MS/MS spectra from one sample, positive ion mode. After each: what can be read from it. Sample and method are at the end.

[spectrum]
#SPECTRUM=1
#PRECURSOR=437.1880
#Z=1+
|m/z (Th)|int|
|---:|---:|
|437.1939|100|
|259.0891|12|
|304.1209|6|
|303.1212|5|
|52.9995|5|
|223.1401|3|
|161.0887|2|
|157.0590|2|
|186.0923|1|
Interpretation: Best ion formula, uncertain: C24H30NaO6+. Another ion of the same compound would help confirm this. It comes off at 127 s.

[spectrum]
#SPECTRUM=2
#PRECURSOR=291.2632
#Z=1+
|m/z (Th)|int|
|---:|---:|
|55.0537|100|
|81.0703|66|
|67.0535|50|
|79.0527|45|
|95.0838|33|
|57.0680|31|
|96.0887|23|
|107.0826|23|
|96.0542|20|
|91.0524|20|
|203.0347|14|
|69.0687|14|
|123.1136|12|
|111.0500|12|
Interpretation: Small ions: 81.0703 C6H9+, 69.0687 C5H9+, 55.0537 C4H7+. No formula scored well. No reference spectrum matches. It comes off at 132 s.

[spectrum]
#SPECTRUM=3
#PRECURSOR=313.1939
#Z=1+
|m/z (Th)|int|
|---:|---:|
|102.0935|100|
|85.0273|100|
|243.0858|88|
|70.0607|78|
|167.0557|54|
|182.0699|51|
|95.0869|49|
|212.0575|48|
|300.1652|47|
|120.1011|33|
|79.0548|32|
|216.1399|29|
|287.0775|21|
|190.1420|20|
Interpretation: Small ions: 120.1011 C5H14NO2+, 79.0548 C6H7+. No formula scored well. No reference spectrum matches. It comes off at 135 s.

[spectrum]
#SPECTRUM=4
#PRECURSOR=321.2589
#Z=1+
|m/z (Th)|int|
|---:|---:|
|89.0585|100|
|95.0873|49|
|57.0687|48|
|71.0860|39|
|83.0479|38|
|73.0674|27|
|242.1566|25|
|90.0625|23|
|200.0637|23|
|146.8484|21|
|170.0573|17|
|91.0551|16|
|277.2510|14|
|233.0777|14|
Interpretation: C17H37O5+; most likely C17H36O5 as [M+H]+. No structure assigned. A better scan would help confirm this. It comes off at 137 s.
Candidates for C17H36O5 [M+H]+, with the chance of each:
- 2-[2-[2-(2-nonoxyethoxy)ethoxy]ethoxy]ethanol, CCCCCCCCCOCCOCCOCCOCCO, p=0.33
- 2-[2-[2-[2-(3-methyloctoxy)ethoxy]ethoxy]ethoxy]ethanol, CCCCCC(C)CCOCCOCCOCCOCCO, p=0.03
- not listed, p=0.64
Fragment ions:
- 57.0687: C4H9+
- 71.0860: C5H11+
- 83.0479: C5H7O+
- 91.0551: C7H7+

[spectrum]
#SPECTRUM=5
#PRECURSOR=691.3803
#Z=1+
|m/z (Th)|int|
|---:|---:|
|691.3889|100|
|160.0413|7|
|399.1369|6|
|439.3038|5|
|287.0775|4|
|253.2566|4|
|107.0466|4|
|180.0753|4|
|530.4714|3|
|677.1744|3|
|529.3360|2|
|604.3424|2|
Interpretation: Best ion formula, uncertain: C32H60NaO14+. A better scan would help confirm this. It comes off at 138 s.

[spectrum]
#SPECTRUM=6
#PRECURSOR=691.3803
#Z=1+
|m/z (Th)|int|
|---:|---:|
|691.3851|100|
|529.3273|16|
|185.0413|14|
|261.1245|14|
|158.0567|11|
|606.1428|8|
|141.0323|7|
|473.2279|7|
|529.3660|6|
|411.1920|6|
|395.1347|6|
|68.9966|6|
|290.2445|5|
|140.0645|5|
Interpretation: Neutral losses: C6H10O5 to 529.3273. No formula scored well. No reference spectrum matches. It comes off at 138 s.

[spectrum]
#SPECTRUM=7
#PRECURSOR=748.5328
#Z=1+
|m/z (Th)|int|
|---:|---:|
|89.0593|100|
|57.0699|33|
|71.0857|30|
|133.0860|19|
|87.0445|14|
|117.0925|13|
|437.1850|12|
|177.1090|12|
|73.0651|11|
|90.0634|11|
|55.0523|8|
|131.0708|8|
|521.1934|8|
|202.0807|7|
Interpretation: [M+NH4]+ of C36H74O14; a weak lead is CCCCCCCCCCOCCOCCOCCOCCOCCOCCOCCOCCOCCOCCOCCOCCOCCO or something close to it. It comes off at 138 s.
Candidates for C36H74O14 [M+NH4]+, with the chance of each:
- CCCCCCCCCCOCCOCCOCCOCCOCCOCCOCCOCCOCCOCCOCCOCCOCCO, p=0.57
- not listed, p=0.43
Fragment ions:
- 57.0699: C4H9+
- 71.0857: C5H11+
- 73.0651: C4H9O+
- 87.0445: C4H7O2+
- 89.0593: C4H9O2+
- 131.0708: C6H11O3+
- 133.0860: C6H13O3+
- 437.1850: C15H33O14+

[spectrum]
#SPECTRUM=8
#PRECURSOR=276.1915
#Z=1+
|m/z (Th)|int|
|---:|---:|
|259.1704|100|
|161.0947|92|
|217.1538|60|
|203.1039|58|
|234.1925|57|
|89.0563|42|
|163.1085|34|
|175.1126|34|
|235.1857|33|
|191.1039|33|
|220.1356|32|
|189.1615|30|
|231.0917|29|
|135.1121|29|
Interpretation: No formula scored well. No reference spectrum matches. It comes off at 139 s.

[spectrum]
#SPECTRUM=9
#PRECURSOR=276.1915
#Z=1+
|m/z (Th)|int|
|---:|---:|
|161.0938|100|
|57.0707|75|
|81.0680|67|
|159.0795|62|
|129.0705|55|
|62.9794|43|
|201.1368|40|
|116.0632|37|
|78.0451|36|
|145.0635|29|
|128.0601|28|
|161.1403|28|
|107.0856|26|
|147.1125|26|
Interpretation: Small ions: 107.0856 C8H11+, 57.0707 C4H9+. Formula candidates: C12H26N3O4+ 0.09. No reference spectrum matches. It comes off at 139 s.

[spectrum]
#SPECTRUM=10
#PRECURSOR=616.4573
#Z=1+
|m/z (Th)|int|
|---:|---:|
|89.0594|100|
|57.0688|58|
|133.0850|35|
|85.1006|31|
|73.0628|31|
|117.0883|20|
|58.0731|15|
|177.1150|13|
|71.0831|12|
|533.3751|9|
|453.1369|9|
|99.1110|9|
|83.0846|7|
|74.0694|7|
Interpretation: C30H66NO11+; most likely C30H62O11 as [M+NH4]+. No structure assigned. A better scan would help confirm this. It comes off at 140 s.
Candidates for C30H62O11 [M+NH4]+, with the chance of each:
- CCCCCCCCCCOCCOCCOCCOCCOCCOCCOCCOCCOCCOCCO, p=0.27
- CCCCCCCCCCCCOOCCOCCOCCOCCOCCOCCOCCOCCOCCO, p=0.03
- CCCCCCCCCCC(O)COCCOCCOCCOCCOCCOCCOCCOCCOCCO, p=0.03
- CCCCCCOCCOCCOCCOCCOCCOCCOCCOCCOCCOCCOCCCC, p=0.03
- not listed, p=0.64
Fragment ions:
- 57.0688: C4H9+
- 83.0846: C6H11+
- 85.1006: C6H13+
- 89.0594: C4H9O2+
- 133.0850: C6H13O3+

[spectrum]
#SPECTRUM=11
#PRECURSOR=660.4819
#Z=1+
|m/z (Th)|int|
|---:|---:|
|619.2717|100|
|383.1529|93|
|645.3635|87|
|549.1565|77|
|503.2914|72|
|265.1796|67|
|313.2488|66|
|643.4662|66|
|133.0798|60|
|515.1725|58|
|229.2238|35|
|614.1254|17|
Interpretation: Best ion formula, uncertain: C32H70NO12+. A better scan would help confirm this. It comes off at 140 s.

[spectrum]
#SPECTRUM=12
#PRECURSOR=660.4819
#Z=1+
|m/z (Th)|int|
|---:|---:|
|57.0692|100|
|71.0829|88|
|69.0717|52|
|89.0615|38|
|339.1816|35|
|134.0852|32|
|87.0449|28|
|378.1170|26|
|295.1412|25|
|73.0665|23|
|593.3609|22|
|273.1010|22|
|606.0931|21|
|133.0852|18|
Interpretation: Ion formula C32H70NO12+; adduct and structure open. A better scan would help confirm this. Much of the strong signal is not assigned to this ion. It comes off at 140 s.

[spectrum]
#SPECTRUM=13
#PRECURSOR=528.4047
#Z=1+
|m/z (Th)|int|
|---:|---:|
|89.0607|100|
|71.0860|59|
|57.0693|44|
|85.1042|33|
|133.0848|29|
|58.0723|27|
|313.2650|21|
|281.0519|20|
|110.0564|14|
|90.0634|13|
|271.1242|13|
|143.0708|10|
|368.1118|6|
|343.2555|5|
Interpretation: [M+NH4]+ of C26H54O9; a weak lead is CCCCCCCCCCOCCOCCOCCOCCOCCOCCOCCOCCO or something close to it. A better scan would help confirm this. It comes off at 142 s.
Candidates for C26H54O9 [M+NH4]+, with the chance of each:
- CCCCCCCCCCOCCOCCOCCOCCOCCOCCOCCOCCO, p=0.55
- not listed, p=0.45
Fragment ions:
- 57.0693: C4H9+
- 71.0860: C5H11+
- 89.0607: C4H9O2+
- 133.0848: C6H13O3+
- 143.0708: C7H11O3+

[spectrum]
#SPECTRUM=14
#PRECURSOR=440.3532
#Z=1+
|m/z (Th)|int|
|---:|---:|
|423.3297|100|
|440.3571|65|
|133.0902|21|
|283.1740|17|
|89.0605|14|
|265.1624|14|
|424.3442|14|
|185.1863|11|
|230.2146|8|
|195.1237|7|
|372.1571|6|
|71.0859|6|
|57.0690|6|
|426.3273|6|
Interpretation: C22H50NO7+; most likely C22H46O7 as [M+NH4]+. No structure assigned. A better scan would help confirm this. It comes off at 143 s.
Candidates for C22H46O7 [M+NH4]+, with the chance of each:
- CCCCCCCCCCOCCOCCOCCOCCOCCOCCO, p=0.41
- CC(C)CCCCCCCOCCOCCOCCOCCOCCOCCO, p=0.05
- not listed, p=0.54
Fragment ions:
- 57.0690: C4H9+
- 71.0859: C5H11+
- 89.0605: C4H9O2+
- 195.1237: C8H19O5+
- 283.1740: C12H27O7+
- 423.3297: C22H47O7+
- 440.3571: precursor

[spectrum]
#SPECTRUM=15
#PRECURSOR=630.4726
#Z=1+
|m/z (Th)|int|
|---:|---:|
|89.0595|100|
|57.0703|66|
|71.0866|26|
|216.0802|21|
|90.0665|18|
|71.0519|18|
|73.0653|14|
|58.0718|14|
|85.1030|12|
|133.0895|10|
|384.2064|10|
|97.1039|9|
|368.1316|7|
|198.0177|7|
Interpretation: [M+NH4]+ of C31H64O11; a weak lead is CCCCCCCCCCCOCCOCCOCCOCCOCCOCCOCCOCCOCCOCCO or something close to it. It comes off at 147 s.
Candidates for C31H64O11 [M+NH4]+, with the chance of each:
- CCCCCCCCCCCOCCOCCOCCOCCOCCOCCOCCOCCOCCOCCO, p=0.56
- not listed, p=0.44
Fragment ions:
- 57.0703: C4H9+
- 71.0866: C5H11+
- 73.0653: C4H9O+
- 89.0595: C4H9O2+

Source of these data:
Source: Antarctic bacteria
MS platform: Agilent QTOF
Study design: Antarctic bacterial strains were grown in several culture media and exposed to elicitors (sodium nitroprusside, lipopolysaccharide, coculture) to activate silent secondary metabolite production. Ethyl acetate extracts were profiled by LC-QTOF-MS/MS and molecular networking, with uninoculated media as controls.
Run details: medium: GYA; treatment: untreated control
Project: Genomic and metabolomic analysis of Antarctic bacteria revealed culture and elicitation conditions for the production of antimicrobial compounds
Keywords: Metabolome, Antarctic, Bacteria
